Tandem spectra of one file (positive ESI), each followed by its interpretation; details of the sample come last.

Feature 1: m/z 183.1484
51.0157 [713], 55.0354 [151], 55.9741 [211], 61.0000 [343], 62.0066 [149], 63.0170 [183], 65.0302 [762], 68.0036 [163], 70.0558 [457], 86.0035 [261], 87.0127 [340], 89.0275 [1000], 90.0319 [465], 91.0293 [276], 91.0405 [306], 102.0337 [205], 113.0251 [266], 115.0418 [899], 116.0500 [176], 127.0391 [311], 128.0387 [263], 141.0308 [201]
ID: Tentative composition C10H19N2O+. A better scan would help confirm this. Some main peaks are unassigned, so the spectrum may be mixed. Retention 1.2 min.

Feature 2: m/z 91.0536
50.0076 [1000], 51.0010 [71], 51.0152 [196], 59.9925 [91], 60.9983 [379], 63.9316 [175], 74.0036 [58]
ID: Tentative composition C7H7+. A better scan would help confirm this. Some main peaks are unassigned, so the spectrum may be mixed. Retention 1.4 min.

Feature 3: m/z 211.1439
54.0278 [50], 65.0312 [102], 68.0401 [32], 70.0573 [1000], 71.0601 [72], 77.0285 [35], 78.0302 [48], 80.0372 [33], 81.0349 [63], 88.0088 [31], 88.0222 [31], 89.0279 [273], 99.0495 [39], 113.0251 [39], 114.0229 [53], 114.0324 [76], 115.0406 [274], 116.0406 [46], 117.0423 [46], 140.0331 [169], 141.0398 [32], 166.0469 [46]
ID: Tentative composition C11H19N2O2+. A better scan would help confirm this. Some main peaks are unassigned, so the spectrum may be mixed. Retention 1.2 min.

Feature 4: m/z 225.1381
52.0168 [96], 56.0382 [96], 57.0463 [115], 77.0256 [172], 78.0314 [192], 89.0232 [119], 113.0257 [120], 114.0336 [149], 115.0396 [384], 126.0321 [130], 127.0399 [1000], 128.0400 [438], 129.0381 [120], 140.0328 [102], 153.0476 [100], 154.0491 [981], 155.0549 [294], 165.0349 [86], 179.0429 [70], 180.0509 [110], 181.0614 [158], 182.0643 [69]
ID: Ion formula C15H17N2+; adduct and structure open. A better scan would help confirm this. Some main peaks are unassigned, so the spectrum may be mixed. Retention 1.5 min.

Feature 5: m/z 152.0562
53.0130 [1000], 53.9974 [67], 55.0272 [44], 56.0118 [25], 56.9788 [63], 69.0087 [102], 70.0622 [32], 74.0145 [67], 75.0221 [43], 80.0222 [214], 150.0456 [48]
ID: Ion formula C5H6N5O+; adduct and structure open. A better scan would help confirm this. Retention 1.4 min.
Fragment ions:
69.0087: C2HN2O+ loss of C3H5N3
53.9974: C2NO+ loss of C3H6N4
53.0130: C2HN2+ loss of C3H5N3O

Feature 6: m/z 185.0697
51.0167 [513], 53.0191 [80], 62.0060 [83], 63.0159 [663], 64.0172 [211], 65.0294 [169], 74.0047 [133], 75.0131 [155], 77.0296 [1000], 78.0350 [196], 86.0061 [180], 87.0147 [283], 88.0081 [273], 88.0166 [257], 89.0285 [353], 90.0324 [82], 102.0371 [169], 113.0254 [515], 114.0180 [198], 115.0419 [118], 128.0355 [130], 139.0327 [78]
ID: Ion formula C11H9N2O+; adduct and structure open. A better scan would help confirm this. Some main peaks are unassigned, so the spectrum may be mixed. Retention 1.6 min.

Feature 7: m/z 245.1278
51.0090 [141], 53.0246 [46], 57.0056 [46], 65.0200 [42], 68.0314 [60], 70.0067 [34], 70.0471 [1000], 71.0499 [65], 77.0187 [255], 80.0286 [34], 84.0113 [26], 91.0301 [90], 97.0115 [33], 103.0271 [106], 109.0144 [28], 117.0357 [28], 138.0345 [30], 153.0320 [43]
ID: Tentative composition C14H17N2O2+. A better scan would help confirm this. Some main peaks are unassigned, so the spectrum may be mixed. Retention 1.3 min.

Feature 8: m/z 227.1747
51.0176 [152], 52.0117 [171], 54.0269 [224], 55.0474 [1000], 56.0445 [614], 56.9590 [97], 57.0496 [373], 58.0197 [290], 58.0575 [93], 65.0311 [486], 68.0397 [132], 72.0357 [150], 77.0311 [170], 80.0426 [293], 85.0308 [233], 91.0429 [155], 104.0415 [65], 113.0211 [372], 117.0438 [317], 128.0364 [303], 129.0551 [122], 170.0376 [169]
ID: Tentative composition C12H23N2O2+. A better scan would help confirm this. Some main peaks are unassigned, so the spectrum may be mixed. Retention 1.5 min.

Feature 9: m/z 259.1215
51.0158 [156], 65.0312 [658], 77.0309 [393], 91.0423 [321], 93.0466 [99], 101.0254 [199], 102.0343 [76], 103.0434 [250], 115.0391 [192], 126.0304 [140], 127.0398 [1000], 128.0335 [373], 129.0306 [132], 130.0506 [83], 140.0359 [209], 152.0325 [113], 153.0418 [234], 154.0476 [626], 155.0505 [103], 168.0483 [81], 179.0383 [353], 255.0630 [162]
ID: Ion formula C18H15N2+; adduct and structure open. A better scan would help confirm this. Some main peaks are unassigned, so the spectrum may be mixed. Retention 1.6 min.

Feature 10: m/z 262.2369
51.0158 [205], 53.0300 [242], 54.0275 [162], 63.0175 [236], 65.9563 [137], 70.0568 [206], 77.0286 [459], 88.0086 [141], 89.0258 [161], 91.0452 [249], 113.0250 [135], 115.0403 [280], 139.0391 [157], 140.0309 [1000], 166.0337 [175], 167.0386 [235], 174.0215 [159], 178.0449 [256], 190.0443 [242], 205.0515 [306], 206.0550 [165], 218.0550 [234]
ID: Tentative composition C14H32NO3+. A better scan would help confirm this. Some main peaks are unassigned, so the spectrum may be mixed. Retention 1.5 min.

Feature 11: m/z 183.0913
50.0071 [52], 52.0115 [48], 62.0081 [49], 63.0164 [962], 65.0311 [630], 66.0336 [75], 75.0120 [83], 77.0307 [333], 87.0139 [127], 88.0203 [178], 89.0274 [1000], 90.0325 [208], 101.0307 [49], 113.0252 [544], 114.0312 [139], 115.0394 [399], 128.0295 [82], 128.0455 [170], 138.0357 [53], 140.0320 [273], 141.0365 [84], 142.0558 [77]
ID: Tentative composition C12H11N2+. A better scan would help confirm this. Some main peaks are unassigned, so the spectrum may be mixed. Retention 1.2 min.

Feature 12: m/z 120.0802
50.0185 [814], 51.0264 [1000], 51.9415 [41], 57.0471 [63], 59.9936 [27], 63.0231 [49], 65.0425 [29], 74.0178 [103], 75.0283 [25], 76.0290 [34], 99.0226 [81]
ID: Ion formula C8H10N+; adduct and structure open. A better scan would help confirm this. Some main peaks are unassigned, so the spectrum may be mixed. Retention 1.3 min.

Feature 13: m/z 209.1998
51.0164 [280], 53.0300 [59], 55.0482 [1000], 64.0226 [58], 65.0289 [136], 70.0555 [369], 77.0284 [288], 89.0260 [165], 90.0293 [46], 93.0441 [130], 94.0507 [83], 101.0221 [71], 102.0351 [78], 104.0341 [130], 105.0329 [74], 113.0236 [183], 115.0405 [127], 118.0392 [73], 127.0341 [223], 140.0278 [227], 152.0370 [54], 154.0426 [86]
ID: Tentative composition C13H25N2+. A better scan would help confirm this. Some main peaks are unassigned, so the spectrum may be mixed. Retention 1.6 min.

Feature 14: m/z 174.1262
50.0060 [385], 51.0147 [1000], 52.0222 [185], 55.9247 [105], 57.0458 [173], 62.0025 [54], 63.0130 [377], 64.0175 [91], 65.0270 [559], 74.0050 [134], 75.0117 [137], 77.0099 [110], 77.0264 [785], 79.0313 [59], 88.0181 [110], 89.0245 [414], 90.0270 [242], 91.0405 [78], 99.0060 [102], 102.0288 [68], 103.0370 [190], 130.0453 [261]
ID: Tentative composition C12H16N+. Some main peaks are unassigned, so the spectrum may be mixed. Retention 1.4 min.

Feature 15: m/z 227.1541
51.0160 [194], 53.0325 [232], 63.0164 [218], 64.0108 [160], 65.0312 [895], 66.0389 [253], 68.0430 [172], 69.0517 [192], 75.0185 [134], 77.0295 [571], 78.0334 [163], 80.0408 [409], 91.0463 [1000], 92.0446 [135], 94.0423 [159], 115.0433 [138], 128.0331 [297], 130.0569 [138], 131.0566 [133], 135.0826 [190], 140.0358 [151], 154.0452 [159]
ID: Tentative composition C15H19N2+. A better scan would help confirm this. Some main peaks are unassigned, so the spectrum may be mixed. Retention 1.4 min.

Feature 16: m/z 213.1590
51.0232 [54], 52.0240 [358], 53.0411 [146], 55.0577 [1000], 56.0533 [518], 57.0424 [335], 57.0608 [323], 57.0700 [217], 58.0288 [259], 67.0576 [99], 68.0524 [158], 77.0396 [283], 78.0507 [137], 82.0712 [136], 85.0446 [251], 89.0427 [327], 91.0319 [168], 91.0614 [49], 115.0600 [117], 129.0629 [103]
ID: Ion formula C11H21N2O2+; adduct and structure open. A better scan would help confirm this. Some main peaks are unassigned, so the spectrum may be mixed. Retention 1.4 min.

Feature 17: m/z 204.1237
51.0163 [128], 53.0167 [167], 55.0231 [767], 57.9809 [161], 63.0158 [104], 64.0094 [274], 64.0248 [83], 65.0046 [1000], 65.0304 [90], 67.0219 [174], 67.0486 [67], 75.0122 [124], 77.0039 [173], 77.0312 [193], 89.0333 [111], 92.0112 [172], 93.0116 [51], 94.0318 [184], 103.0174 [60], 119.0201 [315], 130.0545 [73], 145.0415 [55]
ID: Tentative composition C10H14N5+. A better scan would help confirm this. Some main peaks are unassigned, so the spectrum may be mixed. Retention 1.2 min.

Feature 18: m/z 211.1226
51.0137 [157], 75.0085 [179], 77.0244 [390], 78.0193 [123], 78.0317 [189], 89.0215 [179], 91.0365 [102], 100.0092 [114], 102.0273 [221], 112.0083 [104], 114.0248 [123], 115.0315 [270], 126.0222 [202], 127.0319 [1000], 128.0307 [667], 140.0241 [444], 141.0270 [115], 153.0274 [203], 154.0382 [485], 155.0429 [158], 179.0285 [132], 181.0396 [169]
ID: Tentative composition C14H15N2+. A better scan would help confirm this. Some main peaks are unassigned, so the spectrum may be mixed. Retention 1.4 min.

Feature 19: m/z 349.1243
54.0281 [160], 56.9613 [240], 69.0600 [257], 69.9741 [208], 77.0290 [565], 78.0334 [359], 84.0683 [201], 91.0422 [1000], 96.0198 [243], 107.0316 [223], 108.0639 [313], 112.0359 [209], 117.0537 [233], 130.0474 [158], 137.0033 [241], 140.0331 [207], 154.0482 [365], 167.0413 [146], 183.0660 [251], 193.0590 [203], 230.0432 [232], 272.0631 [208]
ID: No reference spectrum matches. No formula scored well. By mass alone: 117.0537 C5H9O3+, 108.0639 C3H10NO3+. Retention 1.5 min.

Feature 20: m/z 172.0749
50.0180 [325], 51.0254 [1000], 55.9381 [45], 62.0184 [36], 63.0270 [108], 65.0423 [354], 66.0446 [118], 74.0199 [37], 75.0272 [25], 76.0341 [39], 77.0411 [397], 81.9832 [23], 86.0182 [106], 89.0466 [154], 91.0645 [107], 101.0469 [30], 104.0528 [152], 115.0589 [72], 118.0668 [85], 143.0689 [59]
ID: Ion formula C11H10NO+; adduct and structure open. A better scan would help confirm this. Some main peaks are unassigned, so the spectrum may be mixed. Retention 1.3 min.

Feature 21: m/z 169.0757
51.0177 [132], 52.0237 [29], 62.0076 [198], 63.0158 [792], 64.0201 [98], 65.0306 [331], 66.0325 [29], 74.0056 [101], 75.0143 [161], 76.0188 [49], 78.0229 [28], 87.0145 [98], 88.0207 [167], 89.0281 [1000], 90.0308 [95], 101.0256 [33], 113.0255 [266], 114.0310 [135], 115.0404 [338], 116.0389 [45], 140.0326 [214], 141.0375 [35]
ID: Ion formula C11H9N2+; adduct and structure open. A better scan would help confirm this. Some main peaks are unassigned, so the spectrum may be mixed. Retention 1.1 min.

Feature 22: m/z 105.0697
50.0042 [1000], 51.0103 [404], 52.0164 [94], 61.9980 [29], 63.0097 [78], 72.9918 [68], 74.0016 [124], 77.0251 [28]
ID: Tentative composition C8H9+. A better scan would help confirm this. Some main peaks are unassigned, so the spectrum may be mixed. Retention 1.5 min.

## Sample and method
Species: Antarctic bacteria
Instrument: Agilent QTOF
Run details: medium: M2
Project: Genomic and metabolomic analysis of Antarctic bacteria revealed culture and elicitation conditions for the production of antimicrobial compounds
